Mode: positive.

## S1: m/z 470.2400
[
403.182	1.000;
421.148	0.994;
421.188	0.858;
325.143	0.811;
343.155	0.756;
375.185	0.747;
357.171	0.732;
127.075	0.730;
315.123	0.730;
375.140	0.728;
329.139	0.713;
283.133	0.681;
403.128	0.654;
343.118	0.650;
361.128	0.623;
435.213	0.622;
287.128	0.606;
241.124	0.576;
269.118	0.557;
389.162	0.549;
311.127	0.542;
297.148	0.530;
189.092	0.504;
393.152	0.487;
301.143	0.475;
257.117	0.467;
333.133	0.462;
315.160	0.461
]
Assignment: C23H36NO9+; most likely C23H32O9 as [M+NH4]+. No structure assigned. Observed at 7.7 min.

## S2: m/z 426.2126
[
153.055	1.000 (C8H9O3+);
195.065	0.835 (C10H11O4+);
167.071	0.704 (C9H11O3+);
409.187	0.657 (C21H29O8+ loss of NH3);
135.044	0.635 (C8H7O2+);
227.091	0.457 (C11H15O5+);
317.139	0.411 (C18H21O5+);
303.122	0.354;
377.159	0.354 (C20H25O7+ loss of CH7NO);
163.039	0.351 (C9H7O3+);
107.049	0.335 (C7H7O+);
335.149	0.326 (C18H23O6+ loss of C3H9NO2);
149.060	0.248 (C9H9O2+);
125.060	0.235 (C7H9O2+);
137.060	0.225 (C8H9O2+);
359.149	0.224 (C20H23O6+ loss of CH9NO2);
331.154	0.215 (C19H23O5+ loss of C2H9NO3);
165.055	0.207 (C9H9O3+);
299.128	0.193 (C18H19O4+);
299.164	0.188 (C19H23O3+);
285.112	0.173;
391.175	0.169 (C21H27O7+ loss of H2O + NH3);
93.034	0.160 (C6H5O+);
345.133	0.159 (C19H21O6+ loss of C2H11NO2);
377.198	0.159;
349.165	0.149 (C19H25O6+ loss of C2H7NO2);
165.091	0.147 (C10H13O2+);
257.117	0.147
]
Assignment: C21H32NO8+; most likely C21H28O8 as [M+NH4]+. No structure assigned. A better scan would help confirm this. Observed at 7.8 min.

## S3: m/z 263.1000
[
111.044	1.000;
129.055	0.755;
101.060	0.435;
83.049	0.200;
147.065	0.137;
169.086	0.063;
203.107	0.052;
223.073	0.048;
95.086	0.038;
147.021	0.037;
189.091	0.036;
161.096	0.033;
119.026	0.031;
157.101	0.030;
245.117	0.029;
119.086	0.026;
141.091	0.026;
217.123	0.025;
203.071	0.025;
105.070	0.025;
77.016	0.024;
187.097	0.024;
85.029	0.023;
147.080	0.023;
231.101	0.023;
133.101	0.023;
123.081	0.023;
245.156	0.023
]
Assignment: Fragments with one fitting formula: 169.086 C9H13O3+, 147.065 C6H11O4+, 129.055 C6H9O3+, 111.044 C6H7O2+, 101.060 C5H9O2+, 83.049 C5H7O+. Observed at 7.6 min.

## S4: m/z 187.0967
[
88.022	1.000;
111.044	0.590 (C6H7O2+ loss of C3H8O2);
101.060	0.570 (C5H9O2+ loss of C4H6O2);
187.097	0.408 (precursor);
129.055	0.403 (C6H9O3+ loss of C3H6O);
83.086	0.224 (C6H11+);
83.049	0.175 (C5H7O+);
95.086	0.098 (C7H11+ loss of C2H4O4);
147.065	0.091 (C6H11O4+ loss of C3H4);
155.070	0.077 (C8H11O3+ loss of CH4O);
115.039	0.076 (C5H7O3+ loss of C4H8O);
109.101	0.073 (C8H13+ loss of CH2O4);
81.070	0.064 (C6H9+);
127.076	0.061 (C7H11O2+ loss of C2H4O2);
95.049	0.055 (C6H7O+ loss of C3H8O3);
141.091	0.049 (C8H13O2+ loss of CH2O2);
85.065	0.048 (C5H9O+);
99.081	0.046 (C6H11O+ loss of C3H4O3);
123.081	0.046 (C8H11O+ loss of CH2O2 + H2O);
131.086	0.045;
142.069	0.040;
159.117	0.039;
105.048	0.039;
145.101	0.039;
169.087	0.036;
159.080	0.031;
109.065	0.026;
85.029	0.024
]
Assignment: The ion is C9H15O4+. May be an in-source fragment. Observed at 7.6 min.

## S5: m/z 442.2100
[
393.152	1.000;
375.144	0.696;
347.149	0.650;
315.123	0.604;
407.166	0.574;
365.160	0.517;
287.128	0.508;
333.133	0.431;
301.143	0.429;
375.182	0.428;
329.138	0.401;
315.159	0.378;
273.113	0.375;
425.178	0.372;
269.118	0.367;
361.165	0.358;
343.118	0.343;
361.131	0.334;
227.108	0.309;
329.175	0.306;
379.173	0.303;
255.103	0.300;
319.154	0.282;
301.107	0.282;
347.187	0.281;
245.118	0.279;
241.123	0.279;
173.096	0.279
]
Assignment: Not annotated. Observed at 7.7 min.

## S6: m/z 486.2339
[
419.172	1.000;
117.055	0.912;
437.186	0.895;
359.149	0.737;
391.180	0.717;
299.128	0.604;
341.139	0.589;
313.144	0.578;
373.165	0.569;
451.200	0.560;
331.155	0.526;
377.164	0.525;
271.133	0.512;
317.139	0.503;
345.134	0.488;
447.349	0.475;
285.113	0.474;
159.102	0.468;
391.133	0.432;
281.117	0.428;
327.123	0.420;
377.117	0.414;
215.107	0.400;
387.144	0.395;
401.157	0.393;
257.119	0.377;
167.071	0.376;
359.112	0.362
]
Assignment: C23H36NO10+; most likely C23H32O10 as [M+NH4]+. No structure assigned. Observed at 7.5 min.

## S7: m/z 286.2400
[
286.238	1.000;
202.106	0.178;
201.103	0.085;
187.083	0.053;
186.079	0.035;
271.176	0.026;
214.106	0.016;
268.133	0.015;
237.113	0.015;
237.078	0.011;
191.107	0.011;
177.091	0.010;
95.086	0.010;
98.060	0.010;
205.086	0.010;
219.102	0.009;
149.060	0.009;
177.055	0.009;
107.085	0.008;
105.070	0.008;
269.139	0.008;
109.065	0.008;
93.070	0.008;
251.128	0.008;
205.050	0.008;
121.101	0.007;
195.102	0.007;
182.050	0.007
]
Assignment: Unassigned. Observed at 7.5 min.

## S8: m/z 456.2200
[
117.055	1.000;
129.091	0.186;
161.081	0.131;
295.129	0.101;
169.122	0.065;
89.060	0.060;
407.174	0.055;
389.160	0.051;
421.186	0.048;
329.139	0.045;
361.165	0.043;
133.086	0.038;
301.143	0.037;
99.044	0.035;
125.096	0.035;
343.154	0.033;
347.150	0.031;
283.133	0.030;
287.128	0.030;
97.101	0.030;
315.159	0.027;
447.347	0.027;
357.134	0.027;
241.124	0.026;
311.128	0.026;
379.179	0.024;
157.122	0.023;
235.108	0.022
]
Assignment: Fragments with one fitting formula: 169.122 C10H17O2+, 161.081 C7H13O4+, 129.091 C7H13O2+, 117.055 C5H9O3+, 89.060 C4H9O2+. Observed at 7.7 min.

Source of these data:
Source given for the study: environmental samples
Acquired on: Q Exactive
Run details: material: reef seawater dissolved organic matter (PPL extract); setting: coral reef, Moorea; extract: solid-phase extraction (PPL)
Study: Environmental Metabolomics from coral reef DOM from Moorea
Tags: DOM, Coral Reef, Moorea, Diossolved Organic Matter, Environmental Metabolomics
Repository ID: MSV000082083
